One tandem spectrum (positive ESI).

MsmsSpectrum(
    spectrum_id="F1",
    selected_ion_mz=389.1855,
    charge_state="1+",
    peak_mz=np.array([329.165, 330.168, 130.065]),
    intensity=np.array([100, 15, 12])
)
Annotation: Mass differences fit C2H4O2 to 329.165. Low-mass fragments fit 130.065 C9H8N+. Candidate ion formulas, none certain: C21H26FN2O4+ (93% of fragment height). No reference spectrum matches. Eluted at 386 s.

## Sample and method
Organism: Streptomyces sp.
Mass spectrometer: Q Exactive
Run details: time: 14 days; method: C18 reversed phase, positive mode DDA, Q Exactive; medium: ISP-2 agar; extract: methanol; material: culture extract
Dataset: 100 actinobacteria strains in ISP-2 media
